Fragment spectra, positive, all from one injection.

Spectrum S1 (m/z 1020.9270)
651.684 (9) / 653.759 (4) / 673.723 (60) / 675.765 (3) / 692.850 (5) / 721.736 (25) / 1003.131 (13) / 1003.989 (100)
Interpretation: Best ion formula, uncertain: C67H122NO5+. A better scan would help confirm this. Eluted at 73.5 min.

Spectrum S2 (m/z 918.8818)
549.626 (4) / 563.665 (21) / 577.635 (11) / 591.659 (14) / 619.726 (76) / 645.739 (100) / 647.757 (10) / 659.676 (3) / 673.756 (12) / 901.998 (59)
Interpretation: Best ion formula, uncertain: C59H116NO5+. A better scan would help confirm this. Eluted at 73.5 min.

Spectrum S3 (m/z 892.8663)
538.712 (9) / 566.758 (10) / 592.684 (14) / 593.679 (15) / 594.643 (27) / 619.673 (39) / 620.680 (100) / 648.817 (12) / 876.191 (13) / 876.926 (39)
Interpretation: Best ion formula, uncertain: C57H114NO5+. Eluted at 73.5 min.

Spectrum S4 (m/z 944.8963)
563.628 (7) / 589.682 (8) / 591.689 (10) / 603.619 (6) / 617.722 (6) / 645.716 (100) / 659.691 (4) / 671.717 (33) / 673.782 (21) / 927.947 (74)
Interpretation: Best ion formula, uncertain: C61H118NO5+. A better scan would help confirm this. Eluted at 73.6 min.

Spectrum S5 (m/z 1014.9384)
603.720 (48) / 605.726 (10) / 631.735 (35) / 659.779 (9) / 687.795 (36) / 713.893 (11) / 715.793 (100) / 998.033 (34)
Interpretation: Best ion formula, uncertain: C65H124NO6+. Eluted at 73.6 min.

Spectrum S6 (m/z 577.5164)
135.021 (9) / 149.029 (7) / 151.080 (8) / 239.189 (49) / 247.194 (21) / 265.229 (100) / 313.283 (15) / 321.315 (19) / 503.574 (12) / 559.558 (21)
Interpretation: Best ion formula, uncertain: C37H69O4+. A better scan would help confirm this. Eluted at 73.6 min.

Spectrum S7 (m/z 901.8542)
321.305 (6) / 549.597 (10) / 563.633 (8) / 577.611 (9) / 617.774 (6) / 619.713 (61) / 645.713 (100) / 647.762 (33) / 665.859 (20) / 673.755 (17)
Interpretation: Ion formula C59H113O5+; adduct and structure open. A better scan would help confirm this. Eluted at 73.7 min.

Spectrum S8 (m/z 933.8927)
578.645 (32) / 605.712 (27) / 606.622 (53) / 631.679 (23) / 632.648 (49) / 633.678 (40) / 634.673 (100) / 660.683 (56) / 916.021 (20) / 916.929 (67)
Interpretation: Best ion formula, uncertain: C59H117N2O5+. A better scan would help confirm this. Eluted at 73.7 min.

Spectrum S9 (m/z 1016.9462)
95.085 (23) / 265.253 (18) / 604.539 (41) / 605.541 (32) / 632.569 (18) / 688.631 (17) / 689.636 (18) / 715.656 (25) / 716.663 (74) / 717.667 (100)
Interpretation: Best ion formula, uncertain: C65H124NO6+. The selected precursor is its M+2 isotope peak. Eluted at 73.7 min.

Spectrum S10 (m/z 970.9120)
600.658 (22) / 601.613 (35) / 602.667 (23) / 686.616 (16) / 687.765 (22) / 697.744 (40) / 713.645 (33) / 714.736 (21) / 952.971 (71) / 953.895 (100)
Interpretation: Best ion formula, uncertain: C63H120NO5+. A better scan would help confirm this. Eluted at 73.8 min.

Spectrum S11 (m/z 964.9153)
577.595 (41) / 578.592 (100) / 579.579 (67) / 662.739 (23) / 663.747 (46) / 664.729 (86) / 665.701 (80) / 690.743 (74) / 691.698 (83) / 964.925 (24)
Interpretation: Best ion formula, uncertain: C61H120NO6+. The selected precursor is its M+2 isotope peak. Eluted at 73.8 min.

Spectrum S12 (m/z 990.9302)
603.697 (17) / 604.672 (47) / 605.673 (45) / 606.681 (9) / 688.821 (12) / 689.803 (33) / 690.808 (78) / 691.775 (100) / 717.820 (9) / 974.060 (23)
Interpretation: Best ion formula, uncertain: C63H122NO6+. The selected precursor is its M+2 isotope peak. Eluted at 73.8 min.

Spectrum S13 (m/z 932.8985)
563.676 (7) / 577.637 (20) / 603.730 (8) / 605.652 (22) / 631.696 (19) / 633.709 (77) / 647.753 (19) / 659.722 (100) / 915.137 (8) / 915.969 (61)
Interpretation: Best ion formula, uncertain: C60H118NO5+. A better scan would help confirm this. Eluted at 73.9 min.

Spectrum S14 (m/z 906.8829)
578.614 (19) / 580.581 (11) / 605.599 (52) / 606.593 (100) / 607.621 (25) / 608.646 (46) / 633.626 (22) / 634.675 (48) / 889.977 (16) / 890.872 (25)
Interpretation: Best ion formula, uncertain: C58H116NO5+. Eluted at 74.0 min.

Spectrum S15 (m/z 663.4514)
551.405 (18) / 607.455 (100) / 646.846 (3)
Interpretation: Ion formula C42H64O4P+; adduct and structure open. A better scan would help confirm this. Much of the strong signal is not assigned to this ion. Eluted at 74.0 min.

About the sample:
Organism or sample type: Homo sapiens
Mass spectrometer: LTQ Orbitrap Velos
Preparation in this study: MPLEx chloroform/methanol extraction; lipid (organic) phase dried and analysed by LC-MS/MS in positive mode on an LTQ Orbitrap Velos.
Sample metadata: time: 3 hours; method: lipidomics, positive mode; treatment: icMERS-CoV infection; material: Calu-3 2B4 cells
Title: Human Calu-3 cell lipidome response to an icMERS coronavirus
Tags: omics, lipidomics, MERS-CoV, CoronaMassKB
